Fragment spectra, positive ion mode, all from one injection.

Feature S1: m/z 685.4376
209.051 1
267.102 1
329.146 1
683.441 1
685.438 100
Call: Best ion formula, uncertain: C42H63NaO4P+. Another ion of the same compound would help confirm this. RT = 6.7 min

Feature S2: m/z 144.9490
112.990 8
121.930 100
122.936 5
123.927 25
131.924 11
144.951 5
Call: Likely inorganic or metal-containing ion. Confidence 0.80. RT = 7.1 min

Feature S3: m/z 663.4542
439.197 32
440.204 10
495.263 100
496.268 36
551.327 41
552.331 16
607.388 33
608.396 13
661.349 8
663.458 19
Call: Ion formula C42H64O4P+; adduct and structure open. A better scan would help confirm this. RT = 7.1 min

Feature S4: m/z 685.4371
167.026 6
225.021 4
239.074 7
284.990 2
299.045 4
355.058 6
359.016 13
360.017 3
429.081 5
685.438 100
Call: Ion formula C42H63NaO4P+; adduct and structure open. Another ion of the same compound would help confirm this. RT = 7.3 min

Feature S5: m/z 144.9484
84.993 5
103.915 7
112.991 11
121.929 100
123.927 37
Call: Likely inorganic or metal-containing ion. Confidence 0.80. RT = 7.8 min

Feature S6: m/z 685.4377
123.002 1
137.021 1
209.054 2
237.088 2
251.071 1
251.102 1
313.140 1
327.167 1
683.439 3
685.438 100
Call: Ion formula C42H63NaO4P+; adduct and structure open. Another ion of the same compound would help confirm this. RT = 7.9 min

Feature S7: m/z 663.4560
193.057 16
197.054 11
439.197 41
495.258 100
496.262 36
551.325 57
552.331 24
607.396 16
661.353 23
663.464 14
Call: Ion formula C42H64O4P+; adduct and structure open. A better scan would help confirm this. Much of the strong signal is not assigned to this ion. RT = 7.9 min

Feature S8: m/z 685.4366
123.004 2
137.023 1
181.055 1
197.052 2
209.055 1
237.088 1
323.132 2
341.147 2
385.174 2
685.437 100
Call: Ion formula C42H63NaO4P+; adduct and structure open. Another ion of the same compound would help confirm this. RT = 8.5 min

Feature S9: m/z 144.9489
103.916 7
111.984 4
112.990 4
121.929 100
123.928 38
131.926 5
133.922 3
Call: Likely inorganic or metal-containing ion. Confidence 0.80. RT = 8.6 min

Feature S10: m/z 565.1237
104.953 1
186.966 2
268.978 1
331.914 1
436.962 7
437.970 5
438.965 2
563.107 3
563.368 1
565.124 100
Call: Likely inorganic or metal-containing ion. Confidence 0.65. RT = 8.7 min

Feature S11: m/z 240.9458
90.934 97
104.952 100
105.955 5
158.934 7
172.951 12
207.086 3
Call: Likely inorganic or metal-containing ion. Confidence 0.80. RT = 8.8 min

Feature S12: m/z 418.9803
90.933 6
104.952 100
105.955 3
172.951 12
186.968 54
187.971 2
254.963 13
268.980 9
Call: Likely inorganic or metal-containing ion. Confidence 0.80. RT = 8.8 min

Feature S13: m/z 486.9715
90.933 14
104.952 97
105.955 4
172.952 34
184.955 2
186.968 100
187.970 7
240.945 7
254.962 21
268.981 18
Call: Likely inorganic or metal-containing ion. Confidence 0.80. RT = 8.9 min

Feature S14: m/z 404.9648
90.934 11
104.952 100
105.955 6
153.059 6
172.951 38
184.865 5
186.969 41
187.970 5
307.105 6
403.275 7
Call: Likely inorganic or metal-containing ion. Confidence 0.80. RT = 8.9 min

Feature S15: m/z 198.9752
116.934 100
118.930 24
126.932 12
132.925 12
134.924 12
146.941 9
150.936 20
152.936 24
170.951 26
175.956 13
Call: Likely inorganic or metal-containing ion. Confidence 0.80. RT = 9.0 min

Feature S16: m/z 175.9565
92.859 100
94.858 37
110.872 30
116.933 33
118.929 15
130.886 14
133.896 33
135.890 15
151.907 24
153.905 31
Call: Likely inorganic or metal-containing ion. Confidence 0.80. RT = 9.1 min

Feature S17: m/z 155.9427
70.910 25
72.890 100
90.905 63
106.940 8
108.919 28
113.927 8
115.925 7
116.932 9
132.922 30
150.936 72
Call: Likely inorganic or metal-containing ion. Confidence 0.80. RT = 9.2 min

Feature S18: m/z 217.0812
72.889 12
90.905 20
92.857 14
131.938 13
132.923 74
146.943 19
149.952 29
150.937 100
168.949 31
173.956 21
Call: Likely inorganic or metal-containing ion. Confidence 0.80. RT = 9.2 min

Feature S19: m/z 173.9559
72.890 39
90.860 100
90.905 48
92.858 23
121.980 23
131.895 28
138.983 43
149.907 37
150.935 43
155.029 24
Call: Likely inorganic or metal-containing ion. Confidence 0.80. RT = 9.5 min

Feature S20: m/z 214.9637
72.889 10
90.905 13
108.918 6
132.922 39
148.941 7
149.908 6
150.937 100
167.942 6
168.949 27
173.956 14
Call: Likely inorganic or metal-containing ion. Confidence 0.80. RT = 9.5 min

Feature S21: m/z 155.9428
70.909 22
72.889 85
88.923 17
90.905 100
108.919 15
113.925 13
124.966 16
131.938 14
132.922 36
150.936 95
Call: Likely inorganic or metal-containing ion. Confidence 0.80. RT = 9.8 min

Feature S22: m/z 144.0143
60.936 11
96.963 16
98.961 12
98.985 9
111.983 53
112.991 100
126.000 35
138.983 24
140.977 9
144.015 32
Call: Likely inorganic or metal-containing ion. Confidence 0.80. RT = 9.9 min

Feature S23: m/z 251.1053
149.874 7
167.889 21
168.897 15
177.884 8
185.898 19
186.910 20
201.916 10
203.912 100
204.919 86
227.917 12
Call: Likely inorganic or metal-containing ion. Confidence 0.80. RT = 9.9 min

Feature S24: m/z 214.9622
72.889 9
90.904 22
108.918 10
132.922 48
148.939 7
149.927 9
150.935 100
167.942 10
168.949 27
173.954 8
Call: Likely inorganic or metal-containing ion. Confidence 0.80. RT = 10.0 min

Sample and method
MS platform: impact HD
Run type: blank
Project: Pseudo-nitzschia multistriata
Tags: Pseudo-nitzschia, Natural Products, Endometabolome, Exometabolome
